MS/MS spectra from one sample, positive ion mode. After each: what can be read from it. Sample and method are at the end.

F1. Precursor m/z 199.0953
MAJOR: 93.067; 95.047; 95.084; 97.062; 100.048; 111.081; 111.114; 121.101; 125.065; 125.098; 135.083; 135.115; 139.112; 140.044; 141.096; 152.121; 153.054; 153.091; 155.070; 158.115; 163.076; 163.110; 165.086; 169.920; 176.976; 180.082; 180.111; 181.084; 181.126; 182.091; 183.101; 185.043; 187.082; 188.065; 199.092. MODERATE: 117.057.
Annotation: Losses from the precursor: H2O to 181.084, C2H6O to 153.054. Low-mass fragments fit 140.044 C5H6N3O2+, 121.101 C9H13+, 111.081 C7H11O+. Retention 2.5 min.

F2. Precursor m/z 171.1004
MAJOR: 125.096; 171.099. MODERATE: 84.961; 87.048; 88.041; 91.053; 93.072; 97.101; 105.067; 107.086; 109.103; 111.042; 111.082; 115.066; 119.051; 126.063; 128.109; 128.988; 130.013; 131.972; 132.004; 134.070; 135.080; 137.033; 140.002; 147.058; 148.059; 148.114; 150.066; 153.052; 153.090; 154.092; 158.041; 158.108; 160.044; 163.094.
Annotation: Losses from the precursor: H2O to 153.090, 2 H2O to 135.080, CH2O2 to 125.096. Low-mass fragments fit 107.086 C8H11+, 97.101 C7H13+. Retention 2.5 min.

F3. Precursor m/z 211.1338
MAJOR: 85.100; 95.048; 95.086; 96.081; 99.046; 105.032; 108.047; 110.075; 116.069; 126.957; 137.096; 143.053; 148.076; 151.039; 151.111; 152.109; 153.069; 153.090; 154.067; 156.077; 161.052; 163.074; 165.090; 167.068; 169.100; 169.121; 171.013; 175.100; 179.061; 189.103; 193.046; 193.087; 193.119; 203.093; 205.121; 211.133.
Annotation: Fragments: 169.121 C10H17O2+, 151.111 C10H15O+, 95.086 C7H11+, 95.048 C6H7O+. Tentative composition C12H19O3+. Much of the strong signal is not assigned to this ion. Retention 2.5 min.

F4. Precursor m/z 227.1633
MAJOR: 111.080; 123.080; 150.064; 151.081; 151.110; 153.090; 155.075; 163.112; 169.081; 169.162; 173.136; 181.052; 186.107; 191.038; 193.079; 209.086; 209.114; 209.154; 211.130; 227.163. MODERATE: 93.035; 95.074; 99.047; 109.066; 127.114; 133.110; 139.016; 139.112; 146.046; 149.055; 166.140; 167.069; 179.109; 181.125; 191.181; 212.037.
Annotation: Fragment formulas: 209.154 C13H21O2+, 163.112 C11H15O+, 111.080 C7H11O+. Tentative composition C13H23O3+. Much of the strong signal is not assigned to this ion. Retention 2.5 min.

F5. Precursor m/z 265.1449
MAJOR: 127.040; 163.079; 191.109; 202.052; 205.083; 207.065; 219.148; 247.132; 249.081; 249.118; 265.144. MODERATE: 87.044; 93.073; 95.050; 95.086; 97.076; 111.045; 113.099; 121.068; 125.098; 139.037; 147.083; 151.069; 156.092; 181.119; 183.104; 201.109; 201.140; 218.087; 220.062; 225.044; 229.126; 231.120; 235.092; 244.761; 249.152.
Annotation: Tentative composition C15H21O4+. This scan alone may not settle the call. Much of the strong signal is not assigned to this ion. Retention 2.5 min.

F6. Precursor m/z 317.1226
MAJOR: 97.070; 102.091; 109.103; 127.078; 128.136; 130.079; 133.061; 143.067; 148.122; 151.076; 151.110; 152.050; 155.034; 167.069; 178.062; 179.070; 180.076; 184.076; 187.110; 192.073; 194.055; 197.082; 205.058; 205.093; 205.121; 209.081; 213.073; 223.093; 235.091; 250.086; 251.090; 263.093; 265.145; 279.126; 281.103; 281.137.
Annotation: Fragment formulas: 251.090 C13H15O5+, 209.081 C11H13O4+. Tentative composition C14H21O8+. May be an in-source fragment. Retention 2.6 min.

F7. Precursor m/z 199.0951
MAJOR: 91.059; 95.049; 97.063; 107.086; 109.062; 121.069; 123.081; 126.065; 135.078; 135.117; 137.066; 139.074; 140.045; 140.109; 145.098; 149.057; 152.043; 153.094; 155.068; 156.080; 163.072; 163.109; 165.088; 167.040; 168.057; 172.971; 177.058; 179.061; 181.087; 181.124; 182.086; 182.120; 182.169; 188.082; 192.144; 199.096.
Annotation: Tentative composition C10H15O4+. This spectrum alone may not be enough to confirm it. Much of the strong signal is not assigned to this ion. Retention 2.6 min.

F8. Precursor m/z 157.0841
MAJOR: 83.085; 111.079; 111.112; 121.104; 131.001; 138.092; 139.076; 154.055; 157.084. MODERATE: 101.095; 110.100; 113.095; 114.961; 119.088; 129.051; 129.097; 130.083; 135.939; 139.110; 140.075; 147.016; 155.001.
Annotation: Peaks explained: 111.079 C5H12NaO+, 83.085 C6H11+. Tentative composition C6H14NaO3+. Retention 2.6 min.

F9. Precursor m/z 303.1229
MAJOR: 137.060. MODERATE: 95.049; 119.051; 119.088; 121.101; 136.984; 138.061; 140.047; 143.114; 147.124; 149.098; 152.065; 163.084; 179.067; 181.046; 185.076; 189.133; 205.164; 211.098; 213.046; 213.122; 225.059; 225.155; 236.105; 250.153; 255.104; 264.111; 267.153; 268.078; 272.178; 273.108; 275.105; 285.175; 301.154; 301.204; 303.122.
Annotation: Peaks explained: 137.060 C8H9O2+, 95.049 C6H7O+. Tentative composition C17H19O5+. (p = 0.89). Retention 2.6 min.

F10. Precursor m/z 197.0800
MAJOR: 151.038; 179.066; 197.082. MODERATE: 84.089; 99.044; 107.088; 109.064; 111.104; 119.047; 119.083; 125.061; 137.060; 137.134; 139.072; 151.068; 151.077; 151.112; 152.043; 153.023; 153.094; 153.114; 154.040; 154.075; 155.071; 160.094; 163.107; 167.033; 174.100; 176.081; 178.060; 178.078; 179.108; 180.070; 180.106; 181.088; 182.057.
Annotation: Assigned ions: 155.071 C8H11O3+, 151.038 C8H7O3+. Tentative composition C10H13O4+. Retention 2.6 min.

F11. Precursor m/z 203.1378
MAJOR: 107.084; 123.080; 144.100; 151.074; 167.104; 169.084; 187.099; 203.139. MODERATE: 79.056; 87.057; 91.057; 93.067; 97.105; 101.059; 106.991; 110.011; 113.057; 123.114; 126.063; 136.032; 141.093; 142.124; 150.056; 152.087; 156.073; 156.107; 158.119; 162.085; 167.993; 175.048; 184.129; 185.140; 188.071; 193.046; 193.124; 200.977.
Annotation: Tentative composition C9H19N2O3+. This spectrum alone may not be enough to confirm it. Much of the strong signal is not assigned to this ion. Retention 2.6 min.

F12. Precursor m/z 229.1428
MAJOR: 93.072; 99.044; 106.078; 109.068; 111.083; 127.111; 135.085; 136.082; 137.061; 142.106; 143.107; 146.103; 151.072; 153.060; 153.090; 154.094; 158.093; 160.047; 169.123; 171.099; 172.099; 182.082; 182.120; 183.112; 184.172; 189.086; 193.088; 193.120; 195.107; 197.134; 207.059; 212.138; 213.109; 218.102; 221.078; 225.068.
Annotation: Peaks explained: 169.123 C10H17O2+, 143.107 C8H15O2+, 127.111 C8H15O+, 99.044 C5H7O2+. Tentative composition C12H21O4+. Much of the strong signal is not assigned to this ion. Retention 2.6 min.

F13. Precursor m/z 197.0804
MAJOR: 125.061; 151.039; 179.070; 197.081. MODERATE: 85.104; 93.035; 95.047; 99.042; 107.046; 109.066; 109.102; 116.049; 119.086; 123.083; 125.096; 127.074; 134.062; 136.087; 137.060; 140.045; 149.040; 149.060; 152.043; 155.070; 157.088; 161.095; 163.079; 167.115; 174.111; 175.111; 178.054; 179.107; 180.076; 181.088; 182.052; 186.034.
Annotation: Tentative composition C10H13O4+. This scan alone may not settle the call. Retention 2.6 min.

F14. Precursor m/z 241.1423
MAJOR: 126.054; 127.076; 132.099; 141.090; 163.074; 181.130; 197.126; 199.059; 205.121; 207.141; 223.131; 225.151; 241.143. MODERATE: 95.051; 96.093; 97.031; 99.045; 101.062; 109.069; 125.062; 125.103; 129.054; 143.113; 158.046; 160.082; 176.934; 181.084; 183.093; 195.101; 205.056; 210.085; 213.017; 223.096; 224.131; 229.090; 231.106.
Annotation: Tentative composition C13H21O4+. This spectrum alone may not be enough to confirm it. Much of the strong signal is not assigned to this ion. Retention 2.6 min.

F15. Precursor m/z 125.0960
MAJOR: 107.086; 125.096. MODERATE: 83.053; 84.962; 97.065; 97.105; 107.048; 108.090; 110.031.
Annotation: Ion formula C8H13O+; adduct and structure open. This scan alone may not settle the call. Retention 2.6 min.

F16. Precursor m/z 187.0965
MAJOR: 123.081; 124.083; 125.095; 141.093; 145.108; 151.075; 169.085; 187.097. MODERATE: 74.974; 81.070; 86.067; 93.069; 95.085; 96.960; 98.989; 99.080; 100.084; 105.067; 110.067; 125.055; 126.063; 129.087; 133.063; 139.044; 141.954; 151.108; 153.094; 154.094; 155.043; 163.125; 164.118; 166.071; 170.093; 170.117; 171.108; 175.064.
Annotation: Peaks explained: 169.085 C9H13O3+, 151.075 C9H11O2+, 123.081 C8H11O+. Ion formula C9H15O4+; adduct and structure open. Retention 2.6 min.

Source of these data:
Source: Homo sapiens
Acquired on: maXis
Sample metadata: material: skin of right hand
Project: Amazon urbanization skin and environmental samples
Accession: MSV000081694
